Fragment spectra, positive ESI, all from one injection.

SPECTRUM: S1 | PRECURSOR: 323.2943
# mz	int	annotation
83.0856	1898	C6H11+
95.0858	3816	C7H11+
111.1149	1957
147.1173	2054	C11H15+
165.1627	2171	C12H21+
179.1822	2446
245.2261	6479	C18H29+ (loss of C3H10O2)
263.2375	9999	C18H31O+ (loss of C3H8O)
281.2401	2856
323.2919	6635	precursor
-> Likely the lipid FA 18:2 ester of propanol (C21H38O2, [M+H]+). Estimated probability 0.76. RT 8.5 min.

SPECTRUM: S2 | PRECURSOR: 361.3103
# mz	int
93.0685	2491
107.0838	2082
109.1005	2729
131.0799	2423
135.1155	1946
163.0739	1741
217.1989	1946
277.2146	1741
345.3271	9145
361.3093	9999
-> Low-mass fragments fit 131.0799 C5H11N2O2+. RT 8.5 min.

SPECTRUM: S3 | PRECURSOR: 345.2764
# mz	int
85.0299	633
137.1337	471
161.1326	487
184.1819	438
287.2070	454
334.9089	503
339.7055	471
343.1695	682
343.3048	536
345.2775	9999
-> Composition C21H38NaO2+; not identified further. This ion alone may not settle the call. RT 8.5 min.

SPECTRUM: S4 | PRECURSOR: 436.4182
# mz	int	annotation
141.1035	1090
263.2381	1090	C18H31O+
264.2691	9999	C18H34N+
265.2459	1499
282.2835	1090
407.3723	1853
418.4045	1417	C28H52NO+ (loss of H2O)
434.3419	1362
434.3890	1172
436.4192	5395	precursor
-> Tentative composition C28H54NO2+. Estimated probability 0.76. RT 8.2 min.

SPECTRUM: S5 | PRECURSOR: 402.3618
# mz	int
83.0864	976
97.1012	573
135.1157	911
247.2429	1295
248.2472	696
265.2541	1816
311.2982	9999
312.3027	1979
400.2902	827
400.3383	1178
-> Tentative composition C23H48NO4+. This ion alone may not settle the call. Much of the strong signal is not assigned to this ion. RT 8.4 min.

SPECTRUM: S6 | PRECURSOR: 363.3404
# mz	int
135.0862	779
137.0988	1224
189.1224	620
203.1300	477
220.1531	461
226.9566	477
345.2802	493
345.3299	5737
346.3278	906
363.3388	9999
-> Precursor loses H2O to 345.3299. Candidate ion formulas, none certain: C23H43N2O+ (score 0.34, explains 23%). RT 8.5 min.

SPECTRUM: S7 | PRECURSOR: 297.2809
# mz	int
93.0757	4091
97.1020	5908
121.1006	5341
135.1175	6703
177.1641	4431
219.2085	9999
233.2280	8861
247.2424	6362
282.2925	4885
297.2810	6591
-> Tentative composition C19H37O2+. RT 8.4 min.

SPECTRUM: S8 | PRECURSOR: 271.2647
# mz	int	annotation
85.1013	1391	C6H13+
103.0749	2218	C5H11O2+
224.0948	1466
229.2172	9514	C14H29O2+ (loss of C3H6)
230.1533	1504
243.2332	9999	C15H31O2+ (loss of C2H4)
244.2385	1504
247.2254	5040
261.2466	2030
271.2639	3195	precursor
-> Tentative composition C17H35O2+. Estimated probability 0.72. RT 8.4 min.
Ranked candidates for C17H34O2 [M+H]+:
- 0.47 Isopropyl myristate, CCCCCCCCCCCCCC(=O)OC(C)C
- 0.06 Ethyl pentadecanoate, CCCCCCCCCCCCCCC(=O)OCC
- 0.47 not listed

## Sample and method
Species: Homo sapiens
MS platform: impact
Material: feces
Clinical group: healthy
Method: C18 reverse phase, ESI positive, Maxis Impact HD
Time: day 2
Extract: ethanol-water (9:1)
Dataset: Malawi Legume Study
MassIVE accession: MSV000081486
